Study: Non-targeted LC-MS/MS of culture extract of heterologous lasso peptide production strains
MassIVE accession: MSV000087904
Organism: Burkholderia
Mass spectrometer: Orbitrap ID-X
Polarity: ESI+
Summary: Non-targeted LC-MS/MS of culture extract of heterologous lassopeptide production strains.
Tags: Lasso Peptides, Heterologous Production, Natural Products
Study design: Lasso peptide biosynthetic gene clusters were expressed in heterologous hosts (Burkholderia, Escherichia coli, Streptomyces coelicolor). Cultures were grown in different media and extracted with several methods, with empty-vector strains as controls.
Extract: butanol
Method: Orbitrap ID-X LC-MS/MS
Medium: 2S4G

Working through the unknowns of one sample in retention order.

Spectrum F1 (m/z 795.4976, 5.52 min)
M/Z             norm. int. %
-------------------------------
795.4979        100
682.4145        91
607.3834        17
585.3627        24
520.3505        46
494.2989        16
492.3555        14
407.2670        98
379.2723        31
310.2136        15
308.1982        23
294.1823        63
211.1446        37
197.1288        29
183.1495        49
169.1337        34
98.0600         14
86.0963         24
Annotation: Fragments with one fitting formula: 169.1337 C9H17N2O+, 98.0600 C5H8NO+, 86.0963 C5H12N+.

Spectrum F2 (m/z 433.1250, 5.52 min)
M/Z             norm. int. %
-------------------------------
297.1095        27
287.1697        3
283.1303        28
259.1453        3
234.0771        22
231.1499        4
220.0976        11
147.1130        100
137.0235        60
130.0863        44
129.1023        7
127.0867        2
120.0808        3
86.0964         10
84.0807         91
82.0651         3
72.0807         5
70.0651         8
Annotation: Ranked ion formulas (unconfirmed): C21H25N2O4S2+ 0.49. Fragments with one fitting formula: 147.1130 C6H15N2O2+, 130.0863 C6H12NO2+, 129.1023 C6H13N2O+, 86.0964 C5H12N+, 84.0807 C5H10N+, 72.0807 C4H10N+, 70.0651 C4H8N+.

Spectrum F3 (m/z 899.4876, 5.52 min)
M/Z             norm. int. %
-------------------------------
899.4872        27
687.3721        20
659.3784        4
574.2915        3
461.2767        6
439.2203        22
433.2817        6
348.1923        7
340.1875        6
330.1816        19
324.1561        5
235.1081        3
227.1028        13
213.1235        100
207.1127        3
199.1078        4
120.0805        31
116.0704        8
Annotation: Fragments with one fitting formula: 120.0805 C8H10N+, 116.0704 C5H10NO2+.

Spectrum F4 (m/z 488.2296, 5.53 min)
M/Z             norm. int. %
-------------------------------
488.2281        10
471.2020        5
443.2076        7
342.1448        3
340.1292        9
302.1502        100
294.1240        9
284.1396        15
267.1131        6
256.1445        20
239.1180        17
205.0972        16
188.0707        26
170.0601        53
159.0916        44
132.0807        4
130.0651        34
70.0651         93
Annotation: Likely NC(Cc1c[nH]c2ccccc12)C(=O)N1CCCC1C(=O)NC(Cc1c[nH]c2ccccc12)C(=O)O or a close isomer (C27H29N5O4, [M+H]+).
Peak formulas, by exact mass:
  70.0651 C4H8N+
  130.0651 C9H8N+
  159.0916 C10H11N2+
  170.0601 C11H8NO+
  188.0707 C11H10NO2+
  205.0972 C11H13N2O2+
  239.1180 C15H15N2O+
  256.1445 C15H18N3O+
  267.1131 C16H15N2O2+
  284.1396 C16H18N3O2+
  294.1240 C17H16N3O2+
  302.1502 C16H20N3O3+
  340.1292 C18H18N3O4+
  443.2076 C26H27N4O3+ (CH3NO lost)
  471.2020 C27H27N4O4+ (NH3 lost)
  488.2281 C27H30N5O4+ (precursor)
Ranked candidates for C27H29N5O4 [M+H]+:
  NC(Cc1c[nH]c2ccccc12)C(=O)N1CCCC1C(=O)NC(Cc1c[nH]c2ccccc12)C(=O)O (72%)
  something else (28%)

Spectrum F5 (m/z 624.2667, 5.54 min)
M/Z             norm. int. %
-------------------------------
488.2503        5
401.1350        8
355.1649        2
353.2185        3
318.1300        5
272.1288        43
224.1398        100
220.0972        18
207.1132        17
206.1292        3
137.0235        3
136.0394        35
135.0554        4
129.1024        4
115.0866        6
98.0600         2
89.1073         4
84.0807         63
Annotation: Fragments with one fitting formula: 115.0866 C5H11N2O+, 84.0807 C5H10N+.

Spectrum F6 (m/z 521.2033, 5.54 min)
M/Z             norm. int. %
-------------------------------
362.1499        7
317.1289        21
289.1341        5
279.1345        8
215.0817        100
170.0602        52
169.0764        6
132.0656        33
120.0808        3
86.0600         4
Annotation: Ranked ion formulas (unconfirmed): C27H29N4O7+ 0.26. Fragments with one fitting formula: 132.0656 C5H10NO3+.

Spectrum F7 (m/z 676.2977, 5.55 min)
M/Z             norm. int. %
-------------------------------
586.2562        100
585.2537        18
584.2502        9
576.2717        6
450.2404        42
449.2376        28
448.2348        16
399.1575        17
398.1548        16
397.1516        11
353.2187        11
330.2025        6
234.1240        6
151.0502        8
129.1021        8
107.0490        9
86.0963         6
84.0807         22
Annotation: Fragments with one fitting formula: 129.1021 C6H13N2O+, 107.0490 C7H7O+, 86.0963 C5H12N+, 84.0807 C5H10N+.

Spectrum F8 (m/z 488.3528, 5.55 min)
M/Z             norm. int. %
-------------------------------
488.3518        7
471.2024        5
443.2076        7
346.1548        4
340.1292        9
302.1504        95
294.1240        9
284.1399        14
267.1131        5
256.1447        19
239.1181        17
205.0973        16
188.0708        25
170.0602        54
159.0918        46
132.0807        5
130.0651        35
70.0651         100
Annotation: C24H47N4O6+; most likely C24H46N4O6 as [M+H]+. No structure assigned. Class: Carboxylic acids and derivatives. The selected precursor is its M+1 isotope peak.

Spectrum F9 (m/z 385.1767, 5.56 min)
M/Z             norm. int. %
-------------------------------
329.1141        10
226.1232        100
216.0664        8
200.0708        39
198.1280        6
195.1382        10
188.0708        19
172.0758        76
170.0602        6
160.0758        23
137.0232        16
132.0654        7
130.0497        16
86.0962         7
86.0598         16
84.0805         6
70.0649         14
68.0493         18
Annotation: Tentative composition C21H25N2O5+.
Peak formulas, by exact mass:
  68.0493 C4H6N+
  70.0649 C4H8N+
  84.0805 C5H10N+
  86.0598 C4H8NO+
  86.0962 C5H12N+
  130.0497 C5H8NO3+
  132.0654 C5H10NO3+
  137.0232 C7H5O3+
  160.0758 C10H10NO+
  170.0602 C11H8NO+
  172.0758 C11H10NO+
  188.0708 C11H10NO2+
  195.1382 C12H19O2+
  198.1280 C14H16N+
  200.0708 C12H10NO2+
  216.0664 C12H10NO3+
  226.1232 C15H16NO+
  329.1141 C17H17N2O5+ (C4H8 lost)

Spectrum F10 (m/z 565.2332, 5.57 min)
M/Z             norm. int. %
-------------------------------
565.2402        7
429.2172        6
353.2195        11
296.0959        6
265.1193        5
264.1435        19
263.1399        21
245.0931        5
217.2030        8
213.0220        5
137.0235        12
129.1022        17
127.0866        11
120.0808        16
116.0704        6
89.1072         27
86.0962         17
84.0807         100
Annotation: Ranked ion formulas (unconfirmed): C26H37N4O8S+ 0.10. Fragments with one fitting formula: 129.1022 C6H13N2O+, 127.0866 C6H11N2O+, 120.0808 C8H10N+, 116.0704 C5H10NO2+, 89.1072 C4H13N2+, 86.0962 C5H12N+, 84.0807 C5H10N+.

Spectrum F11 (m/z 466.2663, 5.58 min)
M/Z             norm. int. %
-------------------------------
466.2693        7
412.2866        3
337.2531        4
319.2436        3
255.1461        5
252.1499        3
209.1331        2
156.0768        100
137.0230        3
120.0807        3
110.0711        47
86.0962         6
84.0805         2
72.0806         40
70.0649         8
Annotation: C22H36N5O6+; most likely C22H35N5O6 as [M+H]+. No structure assigned.
Peak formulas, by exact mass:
  70.0649 C4H8N+
  72.0806 C4H10N+
  86.0962 C5H12N+
  110.0711 C5H8N3+
  156.0768 C6H10N3O2+
  255.1461 C11H19N4O3+
  466.2693 C22H36N5O6+ (precursor)

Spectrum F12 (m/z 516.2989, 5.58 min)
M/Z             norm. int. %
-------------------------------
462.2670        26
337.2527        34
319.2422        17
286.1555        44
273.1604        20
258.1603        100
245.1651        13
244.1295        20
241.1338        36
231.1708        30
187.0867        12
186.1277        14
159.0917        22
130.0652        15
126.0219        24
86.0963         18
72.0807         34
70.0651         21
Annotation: Mass differences fit 3 H2O to 462.2670. Fragments with one fitting formula: 159.0917 C10H11N2+, 130.0652 C9H8N+, 86.0963 C5H12N+, 72.0807 C4H10N+, 70.0651 C4H8N+.

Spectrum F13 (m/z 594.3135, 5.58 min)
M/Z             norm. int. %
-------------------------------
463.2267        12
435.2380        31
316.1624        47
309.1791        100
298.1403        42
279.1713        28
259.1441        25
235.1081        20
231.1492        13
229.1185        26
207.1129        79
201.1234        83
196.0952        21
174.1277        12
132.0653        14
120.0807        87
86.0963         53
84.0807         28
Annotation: Tentative composition C28H44N5O9+.
Peak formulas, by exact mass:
  84.0807 C5H10N+
  86.0963 C5H12N+
  120.0807 C8H10N+
  132.0653 C5H10NO3+
  174.1277 C12H16N+
  201.1234 C9H17N2O3+
  207.1129 C11H15N2O2+
  229.1185 C10H17N2O4+
  231.1492 C14H19N2O+
  235.1081 C12H15N2O3+
  259.1441 C15H19N2O2+
  279.1713 C15H23N2O3+
  298.1403 C13H20N3O5+
  316.1624 C12H22N5O5+
  463.2267 C18H33N5O9+•
Ranked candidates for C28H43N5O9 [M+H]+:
  CC(C)CC(NC(=O)C(NC(=O)C(N)CCC(=O)O)C(C)C)C(=O)NC(Cc1ccccc1)C(=O)NC(CO)C(=O)O (19%)
  something else (81%)

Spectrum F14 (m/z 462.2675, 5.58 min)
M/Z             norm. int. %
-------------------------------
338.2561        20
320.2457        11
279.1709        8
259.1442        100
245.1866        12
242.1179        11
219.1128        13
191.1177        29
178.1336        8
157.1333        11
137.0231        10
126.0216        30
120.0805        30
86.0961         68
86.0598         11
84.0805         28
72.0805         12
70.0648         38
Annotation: Fragments with one fitting formula: 157.1333 C8H17N2O+, 120.0805 C8H10N+, 86.0961 C5H12N+, 86.0598 C4H8NO+, 84.0805 C5H10N+, 72.0805 C4H10N+, 70.0648 C4H8N+.

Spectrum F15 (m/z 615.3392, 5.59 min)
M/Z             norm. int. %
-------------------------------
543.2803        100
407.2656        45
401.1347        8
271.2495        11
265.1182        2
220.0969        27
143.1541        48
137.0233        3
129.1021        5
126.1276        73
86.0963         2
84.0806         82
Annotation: Tentative composition C32H47N4O8+.
Peak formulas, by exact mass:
  84.0806 C5H10N+
  126.1276 C8H16N+
  129.1021 C6H13N2O+
  143.1541 C8H19N2+
  220.0969 C12H14NO3+
  271.2495 C14H31N4O+
  401.1347 C20H21N2O7+
  543.2803 C28H39N4O7+ (C4H8O lost)
